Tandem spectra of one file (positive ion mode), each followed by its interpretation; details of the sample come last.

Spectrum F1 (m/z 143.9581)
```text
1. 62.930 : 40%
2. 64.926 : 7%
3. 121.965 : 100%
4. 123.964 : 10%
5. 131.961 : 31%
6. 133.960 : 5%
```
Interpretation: Reads as inorganic or metal-containing ion. Estimated probability 0.80. It comes off at 766 s.

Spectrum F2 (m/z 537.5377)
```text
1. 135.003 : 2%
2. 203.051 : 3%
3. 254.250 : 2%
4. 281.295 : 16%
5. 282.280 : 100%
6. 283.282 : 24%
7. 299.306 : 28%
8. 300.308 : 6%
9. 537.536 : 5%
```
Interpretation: Tentatively N-[2-(hexadecanoylamino)ethyl]hexadecanamide, CCCCCCCCCCCCCCCC(=O)NCCNC(=O)CCCCCCCCCCCCCCC or a related isomer (C34H68N2O2, [M+H]+). Likely class: Fatty Acyls. Estimated probability 0.68. It comes off at 718 s.
Assigned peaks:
- 537.536 = C34H69N2O2+ (precursor)
- 299.306 = C18H39N2O+
- 282.280 = C18H36NO+
- 281.295 = C18H37N2+
Possible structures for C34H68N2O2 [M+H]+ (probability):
- N-[2-(hexadecanoylamino)ethyl]hexadecanamide, CCCCCCCCCCCCCCCC(=O)NCCNC(=O)CCCCCCCCCCCCCCC 68%
- none of these 32%

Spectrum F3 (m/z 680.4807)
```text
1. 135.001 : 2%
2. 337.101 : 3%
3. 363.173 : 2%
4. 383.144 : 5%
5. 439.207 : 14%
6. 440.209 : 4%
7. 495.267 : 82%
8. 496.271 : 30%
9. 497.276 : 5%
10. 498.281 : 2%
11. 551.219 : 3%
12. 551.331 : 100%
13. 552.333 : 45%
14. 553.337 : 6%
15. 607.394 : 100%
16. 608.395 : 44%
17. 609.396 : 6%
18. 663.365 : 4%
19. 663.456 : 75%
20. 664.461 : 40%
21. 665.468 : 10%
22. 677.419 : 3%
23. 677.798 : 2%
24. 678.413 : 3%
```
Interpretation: Likely Tris(2,4-di-tert-butylphenyl)phosphate, CC(C)(C)c1ccc(OP(=O)(Oc2ccc(C(C)(C)C)cc2C(C)(C)C)Oc2ccc(C(C)(C)C)cc2C(C)(C)C)c(C(C)(C)C)c1 (C42H63O4P, [M+NH4]+). Likely class: Organic phosphoric acids and derivatives. Estimated probability 0.80. It comes off at 709 s.
Assigned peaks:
- 663.456 = C42H64O4P+ loss of NH3
- 607.394 = C38H56O4P+ loss of C4H11N
- 551.331 = C34H48O4P+
- 495.267 = C30H40O4P+
- 439.207 = C26H32O4P+
- 383.144 = C22H24O4P+
Possible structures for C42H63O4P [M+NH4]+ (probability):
- Tris(2,4-di-tert-butylphenyl)phosphate, CC(C)(C)c1ccc(OP(=O)(Oc2ccc(C(C)(C)C)cc2C(C)(C)C)Oc2ccc(C(C)(C)C)cc2C(C)(C)C)c(C(C)(C)C)c1 80%
- none of these 20%

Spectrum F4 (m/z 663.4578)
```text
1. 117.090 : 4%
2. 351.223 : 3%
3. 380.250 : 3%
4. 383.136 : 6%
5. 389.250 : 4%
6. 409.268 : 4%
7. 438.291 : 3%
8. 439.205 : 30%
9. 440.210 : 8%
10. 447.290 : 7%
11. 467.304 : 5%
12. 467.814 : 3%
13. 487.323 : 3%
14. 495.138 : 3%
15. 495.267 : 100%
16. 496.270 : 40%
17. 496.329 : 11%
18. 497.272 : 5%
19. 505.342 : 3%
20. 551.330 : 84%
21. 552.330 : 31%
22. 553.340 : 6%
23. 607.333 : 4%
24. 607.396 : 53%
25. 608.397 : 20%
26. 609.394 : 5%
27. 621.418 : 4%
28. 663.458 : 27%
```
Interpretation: Likely Tris(2,4-di-tert-butylphenyl)phosphate, CC(C)(C)c1ccc(OP(=O)(Oc2ccc(C(C)(C)C)cc2C(C)(C)C)Oc2ccc(C(C)(C)C)cc2C(C)(C)C)c(C(C)(C)C)c1 (C42H63O4P, [M+H]+). Likely class: Organic phosphoric acids and derivatives. Estimated probability 0.83. It comes off at 709 s.
Assigned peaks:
- 663.458 = C42H64O4P+ (precursor)
- 607.396 = C38H56O4P+ loss of C4H8
- 553.340 = C34H50O4P+
- 551.330 = C34H48O4P+
- 495.267 = C30H40O4P+
- 439.205 = C26H32O4P+
- 383.136 = C22H24O4P+
Possible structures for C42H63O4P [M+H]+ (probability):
- Tris(2,4-di-tert-butylphenyl)phosphate, CC(C)(C)c1ccc(OP(=O)(Oc2ccc(C(C)(C)C)cc2C(C)(C)C)Oc2ccc(C(C)(C)C)cc2C(C)(C)C)c(C(C)(C)C)c1 83%
- none of these 17%

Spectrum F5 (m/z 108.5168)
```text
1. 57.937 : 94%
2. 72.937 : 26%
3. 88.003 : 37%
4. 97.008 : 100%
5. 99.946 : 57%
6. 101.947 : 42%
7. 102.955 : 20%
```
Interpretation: Reads as inorganic or metal-containing ion. A better scan would help confirm this. Estimated probability 0.70. It comes off at 794 s.

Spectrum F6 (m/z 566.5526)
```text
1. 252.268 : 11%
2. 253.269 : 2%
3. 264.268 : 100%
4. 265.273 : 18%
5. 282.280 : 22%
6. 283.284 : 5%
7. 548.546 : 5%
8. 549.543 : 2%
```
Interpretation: A weak lead: Cer 36:1;O2, C36H71NO3, [M+H]+. Estimated probability 0.67. It comes off at 726 s.
Assigned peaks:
- 282.280 = C18H36NO+
- 264.268 = C18H34N+
- 252.268 = C17H34N+

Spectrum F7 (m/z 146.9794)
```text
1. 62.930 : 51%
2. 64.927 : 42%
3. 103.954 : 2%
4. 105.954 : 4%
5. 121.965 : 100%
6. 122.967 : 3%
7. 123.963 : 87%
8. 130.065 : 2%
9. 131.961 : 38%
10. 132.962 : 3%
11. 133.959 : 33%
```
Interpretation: Reads as inorganic or metal-containing ion. Estimated probability 0.80. It comes off at 788 s.

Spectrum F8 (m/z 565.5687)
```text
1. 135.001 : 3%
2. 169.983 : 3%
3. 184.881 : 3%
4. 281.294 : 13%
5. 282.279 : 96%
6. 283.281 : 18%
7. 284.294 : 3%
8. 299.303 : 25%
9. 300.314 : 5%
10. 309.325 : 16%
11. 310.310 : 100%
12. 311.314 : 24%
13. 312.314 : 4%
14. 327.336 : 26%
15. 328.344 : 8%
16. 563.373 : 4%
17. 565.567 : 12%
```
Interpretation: Tentatively N-[2-(hexadecanoylamino)ethyl]octadecanamide, CCCCCCCCCCCCCCCCCC(=O)NCCNC(=O)CCCCCCCCCCCCCCC or a related isomer (C36H72N2O2, [M+H]+). Likely class: Fatty Acyls. Estimated probability 0.55. It comes off at 786 s.
Assigned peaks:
- 565.567 = C36H73N2O2+ (precursor)
- 327.336 = C20H43N2O+
- 310.310 = C20H40NO+
- 309.325 = C20H41N2+
- 299.303 = C18H39N2O+
- 282.279 = C18H36NO+
- 281.294 = C18H37N2+
Possible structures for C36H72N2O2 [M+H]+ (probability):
- N-[2-(hexadecanoylamino)ethyl]octadecanamide, CCCCCCCCCCCCCCCCCC(=O)NCCNC(=O)CCCCCCCCCCCCCCC 55%
- none of these 45%

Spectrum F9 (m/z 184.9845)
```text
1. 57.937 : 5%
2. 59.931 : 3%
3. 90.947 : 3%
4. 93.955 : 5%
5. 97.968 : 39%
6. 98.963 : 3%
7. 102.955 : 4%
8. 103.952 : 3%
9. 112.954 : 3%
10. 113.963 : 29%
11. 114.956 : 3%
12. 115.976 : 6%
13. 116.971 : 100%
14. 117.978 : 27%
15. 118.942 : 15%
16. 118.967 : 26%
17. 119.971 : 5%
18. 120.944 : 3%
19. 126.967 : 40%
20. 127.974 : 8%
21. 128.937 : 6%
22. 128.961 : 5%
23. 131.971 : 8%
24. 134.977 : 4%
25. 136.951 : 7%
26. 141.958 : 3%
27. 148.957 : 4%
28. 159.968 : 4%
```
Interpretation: Reads as inorganic or metal-containing ion. Estimated probability 0.80. It comes off at 795 s.

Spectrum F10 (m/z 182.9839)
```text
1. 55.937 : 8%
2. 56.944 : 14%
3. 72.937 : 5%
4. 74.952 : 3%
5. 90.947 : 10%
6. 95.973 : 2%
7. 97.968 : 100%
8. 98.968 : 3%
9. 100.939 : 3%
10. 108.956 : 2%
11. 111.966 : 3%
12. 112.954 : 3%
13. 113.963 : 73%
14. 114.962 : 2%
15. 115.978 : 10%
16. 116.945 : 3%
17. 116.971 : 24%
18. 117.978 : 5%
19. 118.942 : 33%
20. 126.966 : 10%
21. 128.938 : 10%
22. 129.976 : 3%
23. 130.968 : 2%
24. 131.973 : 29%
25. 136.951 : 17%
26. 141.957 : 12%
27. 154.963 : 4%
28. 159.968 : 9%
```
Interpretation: Reads as inorganic or metal-containing ion. Estimated probability 0.80. It comes off at 800 s.

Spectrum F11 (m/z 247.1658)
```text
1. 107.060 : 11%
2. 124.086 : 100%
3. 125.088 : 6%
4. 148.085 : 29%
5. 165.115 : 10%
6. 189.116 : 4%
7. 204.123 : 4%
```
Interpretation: Best ion formula, uncertain: C12H19N6+. Estimated probability 0.74. It comes off at 787 s.
Assigned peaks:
- 204.123 = C10H14N5+ loss of C2H5N
- 124.086 = C6H10N3+
- 107.060 = C6H7N2+

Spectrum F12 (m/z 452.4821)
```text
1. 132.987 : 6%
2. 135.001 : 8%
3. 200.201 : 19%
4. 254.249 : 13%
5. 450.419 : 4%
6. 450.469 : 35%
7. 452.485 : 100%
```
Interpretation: Ion formula C30H62NO+; adduct and structure open. A better scan would help confirm this. It comes off at 731 s.

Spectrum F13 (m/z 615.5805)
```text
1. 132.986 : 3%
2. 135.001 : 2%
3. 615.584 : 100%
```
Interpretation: Best ion formula, uncertain: C38H76N2NaO2+. A better scan would help confirm this. It comes off at 715 s.

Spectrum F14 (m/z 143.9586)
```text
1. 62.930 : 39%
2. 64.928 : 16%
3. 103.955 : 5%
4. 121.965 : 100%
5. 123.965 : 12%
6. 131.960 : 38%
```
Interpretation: Reads as inorganic or metal-containing ion. Estimated probability 0.80. It comes off at 736 s.

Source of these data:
Source given for the study: food metagenome
MS platform: maXis
Preparation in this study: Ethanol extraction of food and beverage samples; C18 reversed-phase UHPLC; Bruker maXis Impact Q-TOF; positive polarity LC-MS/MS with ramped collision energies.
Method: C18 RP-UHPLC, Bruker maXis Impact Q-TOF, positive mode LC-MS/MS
Extract: ethanol
Material: food and beverage
Project: Global Foodomics dataset 3500
